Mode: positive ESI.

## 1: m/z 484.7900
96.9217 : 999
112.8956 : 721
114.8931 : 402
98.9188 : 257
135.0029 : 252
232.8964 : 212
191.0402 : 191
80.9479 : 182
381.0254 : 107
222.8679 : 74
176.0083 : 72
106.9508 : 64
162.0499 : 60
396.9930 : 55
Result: Reads as inorganic or metal-containing ion. RT = 17 s

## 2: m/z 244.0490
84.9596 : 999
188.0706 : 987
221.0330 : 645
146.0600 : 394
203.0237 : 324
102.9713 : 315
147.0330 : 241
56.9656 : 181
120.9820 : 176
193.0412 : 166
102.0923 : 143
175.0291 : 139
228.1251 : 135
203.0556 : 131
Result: Reads as calcium adduct ion (CaC8H14NO5+). RT = 42 s

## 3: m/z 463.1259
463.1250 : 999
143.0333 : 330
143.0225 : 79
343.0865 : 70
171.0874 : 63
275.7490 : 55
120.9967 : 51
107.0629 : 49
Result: Tentatively Cc1cc(C)nc(NS(=O)(=O)c2ccc(NC3OC(CO)C(O)C(O)C3O)cc2)n1 (C18H24N4O7S, [M+Na]+). Likely class: Benzene and substituted derivatives. Another ion of the same compound would help confirm this. RT = 55 s

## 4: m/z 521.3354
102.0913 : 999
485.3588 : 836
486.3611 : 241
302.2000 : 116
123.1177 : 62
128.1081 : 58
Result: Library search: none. No confident formula. Neutral losses: HCl to 485.3588. Low-mass fragments fit 123.1177 C9H15+. RT = 66 s

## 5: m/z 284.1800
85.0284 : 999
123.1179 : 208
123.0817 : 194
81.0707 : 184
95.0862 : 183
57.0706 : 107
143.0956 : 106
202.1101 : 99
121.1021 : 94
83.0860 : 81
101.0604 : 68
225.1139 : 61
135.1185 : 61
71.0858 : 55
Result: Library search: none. No confident formula. Low-mass fragments fit 121.1021 C9H13+, 95.0862 C7H11+, 83.0860 C6H11+, 81.0707 C6H9+, 71.0858 C5H11+, 57.0706 C4H9+. RT = 138 s

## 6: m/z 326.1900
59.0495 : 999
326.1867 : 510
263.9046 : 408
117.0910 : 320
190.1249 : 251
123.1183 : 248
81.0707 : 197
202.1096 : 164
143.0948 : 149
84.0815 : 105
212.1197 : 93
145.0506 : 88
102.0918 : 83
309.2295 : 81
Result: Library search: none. No confident formula. Low-mass fragments fit 102.0918 C5H12NO+, 84.0815 C5H10N+, 81.0707 C6H9+, 59.0495 C3H7O+. RT = 170 s

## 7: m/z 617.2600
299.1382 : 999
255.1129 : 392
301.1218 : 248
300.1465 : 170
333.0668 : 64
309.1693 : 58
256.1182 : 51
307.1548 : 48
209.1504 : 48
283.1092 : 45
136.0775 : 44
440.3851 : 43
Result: Ion C33H37N4O8+, likely [M+H]+ of C33H36N4O8; structure open. Likely class: Tetrapyrroles and derivatives. RT = 177 s.
Structure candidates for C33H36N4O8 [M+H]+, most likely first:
C=CC1=C(C)C(=Cc2[nH]c(Cc3[nH]c(C=C4NC(=O)C(C)C4=CC(=O)O)c(C)c3CCC(=O)O)c(CCC(=O)O)c2C)NC1=O (in silico), p=0.08
C=CC1=C(C)C(=O)NC1=Cc1[nH]c(Cc2[nH]c(C=C3NC(=O)C(CC(=O)O)=C3C)c(C)c2CCC(=O)O)c(CCC(=O)O)c1C (in silico), p=0.03
CC(=O)c1c(O)[nH]c(C=C2N=C(CC3=NC(=Cc4[nH]c(O)c(C(C)=O)c4C)C(C)=C3CCC(=O)O)C(CCC(=O)O)=C2C)c1C, p=0.03
not listed, p=0.86

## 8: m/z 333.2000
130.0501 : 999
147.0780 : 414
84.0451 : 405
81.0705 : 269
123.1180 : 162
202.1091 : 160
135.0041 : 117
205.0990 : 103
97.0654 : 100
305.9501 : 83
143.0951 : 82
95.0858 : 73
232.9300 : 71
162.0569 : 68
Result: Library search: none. No confident formula. Low-mass fragments fit 130.0501 C5H8NO3+, 97.0654 C6H9O+, 95.0858 C7H11+, 84.0451 C4H6NO+, 81.0705 C6H9+. RT = 200 s

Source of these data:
Organism: Homo sapiens
Mass spectrometer: Q Exactive
Preparation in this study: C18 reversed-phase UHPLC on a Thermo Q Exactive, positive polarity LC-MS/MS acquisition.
Material: blood plasma
Method: C18 RP-UHPLC, positive mode, Q Exactive
Study: ONR HumanStudy
Tags: Sleep
